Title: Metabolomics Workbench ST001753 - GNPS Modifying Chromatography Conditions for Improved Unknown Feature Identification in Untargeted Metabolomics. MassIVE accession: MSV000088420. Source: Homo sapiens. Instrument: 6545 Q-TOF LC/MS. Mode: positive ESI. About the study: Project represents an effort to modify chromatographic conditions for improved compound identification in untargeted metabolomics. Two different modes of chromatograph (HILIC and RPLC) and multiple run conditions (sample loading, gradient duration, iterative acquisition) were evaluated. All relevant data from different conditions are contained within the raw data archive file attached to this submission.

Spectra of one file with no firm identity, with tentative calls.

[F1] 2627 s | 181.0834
(123.0798,999) C8H11O+ (loss of H3NaO2);
(93.0706,590) C7H9+ (loss of CH5NaO3);
(135.0785,517) C7H12NaO+ (loss of CH2O2);
(69.0463,444);
(43.0180,382) C2H3O+ (loss of C6H11NaO2);
(42.0353,373);
(77.9533,338);
(124.0519,327);
(136.0502,284);
(77.0390,276) C6H5+ (loss of C2H9NaO3);
(81.0321,253) C3H6NaO+ (loss of C5H8O2);
(122.9752,226);
(111.0436,215) C6H7O2+ (loss of C2H7NaO);
(94.9451,210);
(166.0743,156);
(105.0678,151);
(125.0602,133) C7H9O2+ (loss of CH5NaO);
(67.0273,132);
(152.1427,131);
(79.0528,130);
(130.8969,128);
(145.1014,128);
(110.0722,124);
(91.0523,124);
(55.9340,117);
(113.0321,115);
(55.0188,105) C3H3O+ (loss of C5H11NaO2);
(132.9940,104)
Best ion formula, uncertain: C8H14NaO3+.
Candidates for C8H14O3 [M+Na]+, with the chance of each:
3-Oxovalproic acid, CCCC(C(=O)O)C(=O)CC: 0.23
not listed: 0.77

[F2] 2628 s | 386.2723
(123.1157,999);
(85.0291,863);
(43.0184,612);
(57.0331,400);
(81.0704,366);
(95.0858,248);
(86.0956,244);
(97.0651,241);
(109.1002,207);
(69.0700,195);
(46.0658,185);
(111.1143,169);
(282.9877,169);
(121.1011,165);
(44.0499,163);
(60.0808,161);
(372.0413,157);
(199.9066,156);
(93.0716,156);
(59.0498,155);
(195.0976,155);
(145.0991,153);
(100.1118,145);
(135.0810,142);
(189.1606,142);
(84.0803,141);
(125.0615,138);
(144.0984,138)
Tentative formulas, best first: C21H40NO3S+ 0.66. If right, neutral C21H39NO3S, [M+H]+. If C21H40NO3S+: fragments: 135.0810 C9H11O+, 123.1157 C9H15+, 121.1011 C9H13+, 109.1002 C8H13+, 100.1118 C6H14N+, 97.0651 C6H9O+, 95.0858 C7H11+, 86.0956 C5H12N+, 85.0291 C4H5O2+, 84.0803 C5H10N+, 81.0704 C6H9+, 69.0700 C5H9+, 60.0808 C3H10N+, 59.0498 C3H7O+, 57.0331 C3H5O+, 46.0658 C2H8N+, 44.0499 C2H6N+, 43.0184 C2H3O+. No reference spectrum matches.

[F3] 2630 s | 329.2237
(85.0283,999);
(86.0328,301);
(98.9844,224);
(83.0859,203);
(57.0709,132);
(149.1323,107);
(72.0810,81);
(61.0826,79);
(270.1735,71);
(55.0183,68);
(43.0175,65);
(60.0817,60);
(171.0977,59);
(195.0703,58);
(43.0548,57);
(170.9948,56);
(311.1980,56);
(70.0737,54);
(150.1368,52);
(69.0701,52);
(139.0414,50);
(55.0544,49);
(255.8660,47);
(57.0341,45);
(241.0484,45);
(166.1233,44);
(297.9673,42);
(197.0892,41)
Fragments with one fitting formula: 149.1323 C11H17+, 85.0283 C4H5O2+, 83.0859 C6H11+, 72.0810 C4H10N+, 69.0701 C5H9+, 60.0817 C3H10N+, 57.0709 C4H9+, 55.0183 C3H3O+, 43.0548 C3H7+, 43.0175 C2H3O+. Commonly read as 85.0283 (the acylcarnitine marker), though other structures fit. Formula: undetermined. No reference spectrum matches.

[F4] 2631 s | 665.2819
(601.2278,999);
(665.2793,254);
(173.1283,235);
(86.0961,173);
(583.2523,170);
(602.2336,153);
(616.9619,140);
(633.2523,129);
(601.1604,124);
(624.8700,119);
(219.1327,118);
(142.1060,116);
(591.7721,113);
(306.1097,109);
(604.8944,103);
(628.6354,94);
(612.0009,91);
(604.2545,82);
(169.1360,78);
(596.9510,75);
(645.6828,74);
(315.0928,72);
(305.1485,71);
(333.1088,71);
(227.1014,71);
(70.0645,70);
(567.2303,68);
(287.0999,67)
Precursor loses CH4O to 633.2523. Fragments with one fitting formula: 86.0961 C5H12N+, 70.0645 C4H8N+. Commonly read as 86.0961 (leucine or isoleucine immonium), though other structures fit. Formula: undetermined. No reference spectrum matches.

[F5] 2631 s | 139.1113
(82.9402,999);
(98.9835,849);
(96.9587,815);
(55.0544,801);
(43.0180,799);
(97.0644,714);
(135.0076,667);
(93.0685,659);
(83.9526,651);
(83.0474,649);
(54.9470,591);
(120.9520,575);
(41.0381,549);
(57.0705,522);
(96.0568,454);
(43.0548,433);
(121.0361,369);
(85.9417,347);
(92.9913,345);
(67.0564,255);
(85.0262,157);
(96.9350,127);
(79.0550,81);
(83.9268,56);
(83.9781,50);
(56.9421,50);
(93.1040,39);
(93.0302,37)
Ion formula C9H15O+; adduct and structure open. Much of the strong signal is not assigned to this ion.

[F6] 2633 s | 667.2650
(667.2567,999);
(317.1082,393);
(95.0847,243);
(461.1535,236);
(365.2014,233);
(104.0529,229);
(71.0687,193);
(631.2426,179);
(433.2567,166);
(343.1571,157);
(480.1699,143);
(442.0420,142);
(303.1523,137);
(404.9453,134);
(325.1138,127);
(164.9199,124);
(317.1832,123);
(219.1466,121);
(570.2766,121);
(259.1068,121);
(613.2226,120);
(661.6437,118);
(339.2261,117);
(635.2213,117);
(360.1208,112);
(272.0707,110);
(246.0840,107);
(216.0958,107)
Precursor loses 2 H2O to 631.2426, C12H20O10 to 343.1571. Formula: undetermined. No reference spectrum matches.

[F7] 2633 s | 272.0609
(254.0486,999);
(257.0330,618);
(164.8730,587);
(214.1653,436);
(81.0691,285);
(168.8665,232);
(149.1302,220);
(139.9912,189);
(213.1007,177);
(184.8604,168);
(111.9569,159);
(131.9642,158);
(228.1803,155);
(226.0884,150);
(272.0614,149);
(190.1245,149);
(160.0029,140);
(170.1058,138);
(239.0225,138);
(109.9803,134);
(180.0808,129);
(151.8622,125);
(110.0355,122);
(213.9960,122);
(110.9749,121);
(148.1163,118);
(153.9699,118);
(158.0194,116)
Precursor loses H2O to 254.0486. Formula: undetermined. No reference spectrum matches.

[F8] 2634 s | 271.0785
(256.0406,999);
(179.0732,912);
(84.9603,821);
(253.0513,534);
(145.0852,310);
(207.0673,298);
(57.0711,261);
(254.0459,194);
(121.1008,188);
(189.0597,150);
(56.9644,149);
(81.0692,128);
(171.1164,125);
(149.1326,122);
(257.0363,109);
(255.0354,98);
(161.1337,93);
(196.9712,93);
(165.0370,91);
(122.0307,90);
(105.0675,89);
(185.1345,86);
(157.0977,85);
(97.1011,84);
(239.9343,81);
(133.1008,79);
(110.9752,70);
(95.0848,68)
Fragments with one fitting formula: 133.1008 C10H13+. Formula: undetermined. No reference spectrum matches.

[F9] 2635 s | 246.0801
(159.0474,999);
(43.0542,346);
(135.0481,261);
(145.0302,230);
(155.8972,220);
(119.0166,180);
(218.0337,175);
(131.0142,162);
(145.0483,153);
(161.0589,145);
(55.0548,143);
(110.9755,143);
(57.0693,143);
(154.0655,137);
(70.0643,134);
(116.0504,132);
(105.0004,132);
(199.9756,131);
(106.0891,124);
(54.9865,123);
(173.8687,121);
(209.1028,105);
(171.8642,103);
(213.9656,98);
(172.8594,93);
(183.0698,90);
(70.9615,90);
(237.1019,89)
Fragments with one fitting formula: 116.0504 C8H6N+, 70.0643 C4H8N+, 57.0693 C4H9+, 55.0548 C4H7+, 43.0542 C3H7+. Tentative formulas, best first: C10H16NO4S+ 0.27. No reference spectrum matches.

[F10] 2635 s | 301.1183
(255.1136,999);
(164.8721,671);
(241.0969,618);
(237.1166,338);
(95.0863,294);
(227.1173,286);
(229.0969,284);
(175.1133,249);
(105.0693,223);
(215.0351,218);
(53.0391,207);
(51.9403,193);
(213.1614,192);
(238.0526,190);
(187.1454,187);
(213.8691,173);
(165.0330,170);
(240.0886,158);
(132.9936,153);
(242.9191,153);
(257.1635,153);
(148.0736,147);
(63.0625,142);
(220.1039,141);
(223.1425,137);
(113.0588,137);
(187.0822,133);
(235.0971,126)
C16H17N2O4+; most likely C16H16N2O4 as [M+H]+. No structure assigned.

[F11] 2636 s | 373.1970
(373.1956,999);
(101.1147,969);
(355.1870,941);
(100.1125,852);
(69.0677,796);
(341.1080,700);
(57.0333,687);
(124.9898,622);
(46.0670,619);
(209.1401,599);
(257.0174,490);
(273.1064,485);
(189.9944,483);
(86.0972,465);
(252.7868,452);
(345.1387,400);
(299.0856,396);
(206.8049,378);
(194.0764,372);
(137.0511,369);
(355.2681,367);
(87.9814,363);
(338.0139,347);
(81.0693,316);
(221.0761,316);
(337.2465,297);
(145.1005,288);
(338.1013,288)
Precursor loses H2O to 355.1870. Fragments with one fitting formula: 145.1005 C11H13+, 100.1125 C6H14N+, 86.0972 C5H12N+, 81.0693 C6H9+, 57.0333 C3H5O+. Commonly read as 86.0972 (leucine or isoleucine immonium), though other structures fit. Formula: undetermined. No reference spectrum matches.

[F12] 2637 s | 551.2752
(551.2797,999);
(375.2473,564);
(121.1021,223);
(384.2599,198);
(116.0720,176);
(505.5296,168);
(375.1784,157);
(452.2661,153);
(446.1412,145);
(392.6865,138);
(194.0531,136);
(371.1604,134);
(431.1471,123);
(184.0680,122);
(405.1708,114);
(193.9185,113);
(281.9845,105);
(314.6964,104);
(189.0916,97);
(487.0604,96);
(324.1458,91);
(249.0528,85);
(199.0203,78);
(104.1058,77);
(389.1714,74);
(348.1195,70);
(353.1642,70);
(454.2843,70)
Fragments with one fitting formula: 121.1021 C9H13+, 104.1058 C5H14NO+. Formula: undetermined. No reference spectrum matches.

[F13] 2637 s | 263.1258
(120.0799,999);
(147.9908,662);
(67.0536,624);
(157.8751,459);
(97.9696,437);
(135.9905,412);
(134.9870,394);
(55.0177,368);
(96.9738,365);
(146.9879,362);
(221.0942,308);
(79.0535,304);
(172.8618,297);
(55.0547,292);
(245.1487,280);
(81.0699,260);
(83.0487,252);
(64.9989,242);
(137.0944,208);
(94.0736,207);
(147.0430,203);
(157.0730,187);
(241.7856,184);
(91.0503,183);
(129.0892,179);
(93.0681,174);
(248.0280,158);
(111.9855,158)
Fragments with one fitting formula: 81.0699 C6H9+, 67.0536 C5H7+, 55.0547 C4H7+, 55.0177 C3H3O+. Formula: undetermined. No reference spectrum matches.

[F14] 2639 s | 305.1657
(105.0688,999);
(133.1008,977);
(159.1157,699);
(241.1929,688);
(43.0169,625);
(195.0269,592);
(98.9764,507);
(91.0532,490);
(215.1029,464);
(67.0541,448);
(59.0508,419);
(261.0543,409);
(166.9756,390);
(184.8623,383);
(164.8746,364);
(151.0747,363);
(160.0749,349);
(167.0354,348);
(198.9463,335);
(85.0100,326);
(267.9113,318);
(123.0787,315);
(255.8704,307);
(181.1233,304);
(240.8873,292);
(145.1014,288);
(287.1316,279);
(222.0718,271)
Fragments with one fitting formula: 145.1014 C11H13+, 133.1008 C10H13+, 67.0541 C5H7+, 43.0169 C2H3O+. Formula: undetermined. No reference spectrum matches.

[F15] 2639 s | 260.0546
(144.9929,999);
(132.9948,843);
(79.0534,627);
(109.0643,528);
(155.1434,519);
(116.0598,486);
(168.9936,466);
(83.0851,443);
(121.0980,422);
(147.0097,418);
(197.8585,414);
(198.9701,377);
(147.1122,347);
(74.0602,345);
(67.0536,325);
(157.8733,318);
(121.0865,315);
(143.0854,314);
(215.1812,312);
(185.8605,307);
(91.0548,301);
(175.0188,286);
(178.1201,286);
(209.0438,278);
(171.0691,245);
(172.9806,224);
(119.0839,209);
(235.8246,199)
Fragments with one fitting formula: 121.0865 C5H13O3+, 91.0548 C7H7+, 74.0602 C3H8NO+. Commonly read as 91.0548 (benzyl or tropylium), though other structures fit. Formula: undetermined. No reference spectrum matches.

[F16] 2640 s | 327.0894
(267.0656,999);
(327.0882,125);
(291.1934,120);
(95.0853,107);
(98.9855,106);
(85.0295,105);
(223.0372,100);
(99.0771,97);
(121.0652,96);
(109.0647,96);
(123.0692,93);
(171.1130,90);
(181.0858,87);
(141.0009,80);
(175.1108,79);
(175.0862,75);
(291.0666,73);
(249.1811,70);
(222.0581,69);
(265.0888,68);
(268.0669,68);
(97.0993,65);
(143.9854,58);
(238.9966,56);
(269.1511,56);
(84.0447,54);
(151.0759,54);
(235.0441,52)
Fragments with one fitting formula: 121.0652 C8H9O+, 95.0853 C7H11+, 85.0295 C4H5O2+, 84.0447 C4H6NO+. Formula: undetermined. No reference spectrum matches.

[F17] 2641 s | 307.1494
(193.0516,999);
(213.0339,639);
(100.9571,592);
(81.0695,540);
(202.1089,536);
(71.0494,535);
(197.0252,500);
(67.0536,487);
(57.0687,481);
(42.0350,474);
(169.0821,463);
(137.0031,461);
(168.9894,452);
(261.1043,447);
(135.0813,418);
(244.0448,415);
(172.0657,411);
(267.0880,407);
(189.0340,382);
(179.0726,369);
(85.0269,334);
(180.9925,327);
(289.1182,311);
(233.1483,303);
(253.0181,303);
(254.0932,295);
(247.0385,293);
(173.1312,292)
Precursor loses C2H2O3 to 233.1483. Fragments with one fitting formula: 135.0813 C9H11O+, 81.0695 C6H9+, 57.0687 C4H9+. Formula: undetermined. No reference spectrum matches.

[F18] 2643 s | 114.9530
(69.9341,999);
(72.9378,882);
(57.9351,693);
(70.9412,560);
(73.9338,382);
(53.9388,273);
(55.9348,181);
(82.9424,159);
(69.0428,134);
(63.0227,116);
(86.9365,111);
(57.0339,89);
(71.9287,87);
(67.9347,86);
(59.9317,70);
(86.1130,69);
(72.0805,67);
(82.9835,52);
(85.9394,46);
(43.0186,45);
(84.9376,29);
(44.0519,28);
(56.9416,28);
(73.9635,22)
Reads as inorganic or metal-containing ion.

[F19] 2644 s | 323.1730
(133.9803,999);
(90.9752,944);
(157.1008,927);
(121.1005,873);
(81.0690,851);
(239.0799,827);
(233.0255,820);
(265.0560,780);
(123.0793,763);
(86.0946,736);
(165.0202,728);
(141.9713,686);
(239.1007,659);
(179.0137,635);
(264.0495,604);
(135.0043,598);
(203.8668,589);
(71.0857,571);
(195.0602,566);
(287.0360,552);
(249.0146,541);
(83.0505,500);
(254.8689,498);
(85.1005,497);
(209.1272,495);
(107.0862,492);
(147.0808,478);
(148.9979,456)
Fragments with one fitting formula: 157.1008 C12H13+, 121.1005 C9H13+, 107.0862 C8H11+, 85.1005 C6H13+, 71.0857 C5H11+. Formula: undetermined. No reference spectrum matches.
